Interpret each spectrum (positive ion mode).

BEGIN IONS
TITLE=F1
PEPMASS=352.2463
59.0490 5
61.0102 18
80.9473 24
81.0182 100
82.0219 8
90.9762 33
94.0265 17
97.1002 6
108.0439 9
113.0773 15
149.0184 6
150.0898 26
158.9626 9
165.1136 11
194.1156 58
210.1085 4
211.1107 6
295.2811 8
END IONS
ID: C18H35NNaO4+; most likely C18H35NO4 as [M+Na]+. No structure assigned. This scan alone may not settle the call. (p = 0.71). Observed at 19.3 min.
Candidates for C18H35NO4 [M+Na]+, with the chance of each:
  CCCCCCCCC1OOC(CCCCCCCC(N)=O)O1 (in silico) (0.11)
  not listed (0.89)
Peak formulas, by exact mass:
  194.1156 C9H17NNaO2+
  150.0898 C7H13NNaO+
  108.0439 C6H6NO+
  94.0265 C3H5NNaO+
  81.0182 CH5O4+
  59.0490 C3H7O+

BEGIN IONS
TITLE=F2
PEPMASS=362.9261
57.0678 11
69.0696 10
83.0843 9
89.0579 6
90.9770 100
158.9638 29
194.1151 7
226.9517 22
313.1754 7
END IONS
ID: Likely salt cluster ion: C5H5O10Na6+. (p = 0.94). Observed at 19.3 min.

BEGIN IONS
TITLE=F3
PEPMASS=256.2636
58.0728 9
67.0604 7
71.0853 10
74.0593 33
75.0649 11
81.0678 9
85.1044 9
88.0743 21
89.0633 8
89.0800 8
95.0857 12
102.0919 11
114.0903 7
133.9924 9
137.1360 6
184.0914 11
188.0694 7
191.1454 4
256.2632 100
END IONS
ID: Tentatively Palmitamide, CCCCCCCCCCCCCCCC(N)=O or a related isomer (C16H33NO, [M+H]+). Observed at 19.3 min.

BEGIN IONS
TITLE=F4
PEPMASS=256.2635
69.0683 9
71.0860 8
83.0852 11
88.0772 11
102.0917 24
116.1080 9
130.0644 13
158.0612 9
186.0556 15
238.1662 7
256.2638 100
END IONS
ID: C16H34NO+; most likely C16H33NO as [M+H]+. No structure assigned. Observed at 19.4 min.

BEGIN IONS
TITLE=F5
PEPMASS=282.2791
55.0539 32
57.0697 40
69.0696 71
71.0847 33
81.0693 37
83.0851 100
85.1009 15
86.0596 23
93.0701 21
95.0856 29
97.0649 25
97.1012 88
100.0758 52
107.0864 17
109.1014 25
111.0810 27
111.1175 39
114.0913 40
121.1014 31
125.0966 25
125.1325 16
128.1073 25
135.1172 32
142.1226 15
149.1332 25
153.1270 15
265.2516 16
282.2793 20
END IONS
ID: C18H36NO+; most likely C18H35NO as [M+H]+. No structure assigned. Class: Fatty Acyls. (p = 0.72). Observed at 19.4 min.
Peak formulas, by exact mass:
  282.2793 precursor
  265.2516 C18H33O+ (loss of NH3)
  153.1270 C10H17O+
  149.1332 C11H17+
  142.1226 C8H16NO+
  135.1172 C10H15+
  128.1073 C7H14NO+
  125.1325 C9H17+
  125.0966 C8H13O+
  121.1014 C9H13+
  114.0913 C6H12NO+
  111.1175 C8H15+
  111.0810 C7H11O+
  109.1014 C8H13+
  107.0864 C8H11+
  100.0758 C5H10NO+
  97.1012 C7H13+
  97.0649 C6H9O+
  95.0856 C7H11+
  93.0701 C7H9+
  86.0596 C4H8NO+
  85.1009 C6H13+
  83.0851 C6H11+
  81.0693 C6H9+
  71.0847 C5H11+
  69.0696 C5H9+
  57.0697 C4H9+
  55.0539 C4H7+

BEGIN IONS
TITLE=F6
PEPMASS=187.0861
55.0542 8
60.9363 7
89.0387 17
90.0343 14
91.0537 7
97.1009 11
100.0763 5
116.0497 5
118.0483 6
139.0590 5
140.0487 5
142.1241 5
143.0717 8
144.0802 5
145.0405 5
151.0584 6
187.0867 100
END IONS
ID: C11H11N2O+; most likely C11H10N2O as [M+H]+. No structure assigned. This scan alone may not settle the call. (p = 0.86). Observed at 19.4 min.
Candidates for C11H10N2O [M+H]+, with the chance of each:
  Deoxyvasicinone, O=c1c2ccccc2nc2n1CCC2 (0.35)
  1,2,3,9-tetrahydropyrrolo[2,3-b]quinolin-4-one, O=c1c2c([nH]c3ccccc13)NCC2 (0.03)
  not listed (0.62)
Peak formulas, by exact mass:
  187.0867 precursor
  145.0405 C8H5N2O+ (loss of C3H6)
  144.0802 C10H10N+ (loss of HNCO)
  140.0487 C10H6N+ (loss of CH5NO)
  116.0497 C8H6N+ (loss of C3H5NO)
  91.0537 C7H7+ (loss of C4H4N2O)
  90.0343 C6H4N+ (loss of C5H7NO)
  89.0387 C7H5+ (loss of C4H6N2O)
  55.0542 C4H7+

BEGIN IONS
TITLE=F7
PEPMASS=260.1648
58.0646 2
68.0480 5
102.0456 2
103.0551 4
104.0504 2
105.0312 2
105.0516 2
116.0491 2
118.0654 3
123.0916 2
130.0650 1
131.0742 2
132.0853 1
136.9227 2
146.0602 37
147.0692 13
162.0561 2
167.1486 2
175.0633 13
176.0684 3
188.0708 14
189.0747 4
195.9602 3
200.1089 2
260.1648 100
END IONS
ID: [M+H]+ of C16H21NO2, probably 2-heptyl-3-hydroxy-4(1H)-Quinolone, CCCCCCCc1nc2ccccc2c(O)c1O. This scan alone may not settle the call. (p = 0.75). Observed at 19.4 min.
Candidates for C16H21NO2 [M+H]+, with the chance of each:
  2-heptyl-3-hydroxy-4(1H)-Quinolone, CCCCCCCc1nc2ccccc2c(O)c1O (0.75)
  not listed (0.25)
Peak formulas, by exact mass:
  260.1648 precursor
  188.0708 C11H10NO2+ (piece *CCc1nc2ccccc2c(O)c1O)
  175.0633 C10H9NO2+•
  162.0561 C9H8NO2+ (piece *c1nc2ccccc2c(O)c1O)
  146.0602 C9H8NO+
  130.0650 C9H8N+
  118.0654 C8H8N+
  116.0491 C8H6N+
  104.0504 C7H6N+
  103.0551 C8H7+
  58.0646 C3H8N+

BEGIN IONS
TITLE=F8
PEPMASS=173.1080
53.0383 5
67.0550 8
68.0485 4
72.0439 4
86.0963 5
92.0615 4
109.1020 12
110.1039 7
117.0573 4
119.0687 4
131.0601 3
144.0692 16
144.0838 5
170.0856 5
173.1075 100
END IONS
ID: Ion formula probably C11H13N2+. This scan alone may not settle the call. Observed at 19.4 min.

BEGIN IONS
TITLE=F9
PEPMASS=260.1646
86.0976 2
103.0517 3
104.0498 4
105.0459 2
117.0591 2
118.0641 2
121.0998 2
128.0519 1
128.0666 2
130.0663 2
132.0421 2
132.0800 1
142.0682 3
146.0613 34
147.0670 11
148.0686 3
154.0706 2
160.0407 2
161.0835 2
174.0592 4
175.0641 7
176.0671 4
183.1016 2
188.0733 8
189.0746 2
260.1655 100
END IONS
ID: Ion formula C16H22NO2+; adduct and structure open. This scan alone may not settle the call. Observed at 19.5 min.

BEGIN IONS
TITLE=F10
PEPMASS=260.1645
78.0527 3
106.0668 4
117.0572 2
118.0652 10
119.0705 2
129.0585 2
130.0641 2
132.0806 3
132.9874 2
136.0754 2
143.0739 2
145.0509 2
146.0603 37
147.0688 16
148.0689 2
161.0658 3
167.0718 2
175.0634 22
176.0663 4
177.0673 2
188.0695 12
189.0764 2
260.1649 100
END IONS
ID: [M+H]+ of C16H21NO2; best candidate, uncertain: 2-heptyl-3-hydroxy-4(1H)-Quinolone, CCCCCCCc1nc2ccccc2c(O)c1O. This scan alone may not settle the call. (p = 0.68). Observed at 19.5 min.
Candidates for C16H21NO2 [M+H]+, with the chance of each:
  2-heptyl-3-hydroxy-4(1H)-Quinolone, CCCCCCCc1nc2ccccc2c(O)c1O (0.68)
  not listed (0.32)
Peak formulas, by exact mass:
  260.1649 precursor
  175.0634 C10H9NO2+•
  147.0688 C9H9NO+•
  146.0603 C9H8NO+
  136.0754 C8H10NO+
  132.0806 C9H10N+
  118.0652 C8H8N+

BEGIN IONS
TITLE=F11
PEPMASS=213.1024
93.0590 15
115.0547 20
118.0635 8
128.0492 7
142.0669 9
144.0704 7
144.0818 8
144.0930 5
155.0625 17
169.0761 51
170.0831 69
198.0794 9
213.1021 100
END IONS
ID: C13H13N2O+; most likely C13H12N2O as [M+H]+. No structure assigned. This scan alone may not settle the call. (p = 0.87). Observed at 19.5 min.
Candidates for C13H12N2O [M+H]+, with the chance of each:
  Harmine, COc1ccc2c(c1)[nH]c1c(C)nccc12 (0.35)
  6-Methoxyharman, COc1ccc2[nH]c3c(C)nccc3c2c1 (0.08)
  not listed (0.57)
Peak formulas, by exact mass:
  213.1021 precursor
  198.0794 C12H10N2O+•
  170.0831 C11H10N2+•
  169.0761 C11H9N2+ (loss of C2H4O)
  144.0818 C10H10N+ (loss of C3H3NO)
  128.0492 C9H6N+ (loss of C4H7NO)
  115.0547 C9H7+ (loss of C4H6N2O)

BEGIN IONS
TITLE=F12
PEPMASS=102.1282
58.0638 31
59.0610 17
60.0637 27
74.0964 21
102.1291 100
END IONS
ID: Ion formula probably C6H16N+. Observed at 19.5 min.

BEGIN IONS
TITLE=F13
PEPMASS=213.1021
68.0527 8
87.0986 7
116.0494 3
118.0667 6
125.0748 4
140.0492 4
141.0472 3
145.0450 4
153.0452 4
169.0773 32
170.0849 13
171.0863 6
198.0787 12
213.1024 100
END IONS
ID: Ion formula C13H13N2O+; adduct and structure open. This scan alone may not settle the call. Observed at 19.5 min.

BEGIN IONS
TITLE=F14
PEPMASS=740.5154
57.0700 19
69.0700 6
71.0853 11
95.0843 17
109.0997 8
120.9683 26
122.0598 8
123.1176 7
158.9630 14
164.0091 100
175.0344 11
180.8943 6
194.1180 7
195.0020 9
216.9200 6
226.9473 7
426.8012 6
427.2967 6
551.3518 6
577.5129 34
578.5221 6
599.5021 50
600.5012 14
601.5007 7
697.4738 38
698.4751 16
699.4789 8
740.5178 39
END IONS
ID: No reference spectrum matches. No formula scored well. By mass alone: 123.1176 C9H15+, 71.0853 C5H11+, 69.0700 C5H9+, 57.0700 C4H9+. Observed at 19.5 min.

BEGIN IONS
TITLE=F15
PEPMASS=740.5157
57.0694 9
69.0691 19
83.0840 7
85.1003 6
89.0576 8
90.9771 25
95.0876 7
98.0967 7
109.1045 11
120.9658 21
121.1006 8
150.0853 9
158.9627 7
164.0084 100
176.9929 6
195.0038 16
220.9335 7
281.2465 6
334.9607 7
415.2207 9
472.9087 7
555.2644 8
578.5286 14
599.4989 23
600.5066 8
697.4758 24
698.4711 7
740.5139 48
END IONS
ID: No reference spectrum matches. No formula scored well. Precursor loses C2H8NO4P to 599.4989. By mass alone: 121.1006 C9H13+, 98.0967 C6H12N+, 57.0694 C4H9+. Observed at 19.5 min.

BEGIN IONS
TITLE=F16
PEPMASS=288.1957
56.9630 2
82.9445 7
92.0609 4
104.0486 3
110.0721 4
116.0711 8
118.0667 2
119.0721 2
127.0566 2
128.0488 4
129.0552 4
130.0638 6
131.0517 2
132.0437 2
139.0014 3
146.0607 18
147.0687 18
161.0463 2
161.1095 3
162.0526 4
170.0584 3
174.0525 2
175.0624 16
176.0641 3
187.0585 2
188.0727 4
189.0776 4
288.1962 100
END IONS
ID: Ion formula C18H26NO2+; adduct and structure open. This scan alone may not settle the call. (p = 0.96). Observed at 19.5 min.
Peak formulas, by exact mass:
  288.1962 precursor
  175.0624 C10H9NO2+•
  147.0687 C9H9NO+•
  146.0607 C9H8NO+
  132.0437 C8H6NO+
  128.0488 C9H6N+
  116.0711 C5H10NO2+
  104.0486 C7H6N+

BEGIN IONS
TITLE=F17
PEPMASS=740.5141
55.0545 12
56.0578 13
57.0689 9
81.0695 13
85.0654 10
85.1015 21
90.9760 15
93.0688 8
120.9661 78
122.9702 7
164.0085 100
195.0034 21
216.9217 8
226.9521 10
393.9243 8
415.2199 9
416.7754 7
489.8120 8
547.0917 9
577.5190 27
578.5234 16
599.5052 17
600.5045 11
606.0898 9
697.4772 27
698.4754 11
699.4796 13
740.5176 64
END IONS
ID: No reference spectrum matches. No formula scored well. By mass alone: 85.1015 C6H13+, 85.0654 C5H9O+, 81.0695 C6H9+, 55.0545 C4H7+. Observed at 19.5 min.

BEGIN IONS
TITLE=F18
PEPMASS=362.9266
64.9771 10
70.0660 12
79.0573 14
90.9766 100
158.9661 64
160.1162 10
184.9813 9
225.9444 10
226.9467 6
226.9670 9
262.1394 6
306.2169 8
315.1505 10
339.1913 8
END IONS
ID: Likely inorganic or metal-containing ion. (p = 0.80). Observed at 19.5 min.

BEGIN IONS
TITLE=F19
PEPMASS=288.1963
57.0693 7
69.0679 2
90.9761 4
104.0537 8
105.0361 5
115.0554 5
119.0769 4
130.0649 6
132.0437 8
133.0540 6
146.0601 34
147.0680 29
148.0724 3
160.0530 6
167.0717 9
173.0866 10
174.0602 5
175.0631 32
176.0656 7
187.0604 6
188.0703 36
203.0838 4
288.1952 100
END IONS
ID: Ion formula C18H26NO2+; adduct and structure open. This scan alone may not settle the call. (p = 0.96). Observed at 19.5 min.
Peak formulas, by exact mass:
  288.1952 precursor
  188.0703 C11H10NO2+
  175.0631 C10H9NO2+•
  160.0530 C10H8O2+•
  147.0680 C9H9NO+•
  146.0601 C9H8NO+
  132.0437 C8H6NO+
  130.0649 C9H8N+
  57.0693 C4H9+

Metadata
Species: Pseudomonas aeruginosa
Mass spectrometer: timsTOF Pro
Sample: medium: LB medium; method: reversed-phase C18 LC-MS, ESI positive, timsTOF Pro; time: grown to OD600 about 2; material: bacterial cell pellet; strain: isolate ESP058; extract: methanol
Study: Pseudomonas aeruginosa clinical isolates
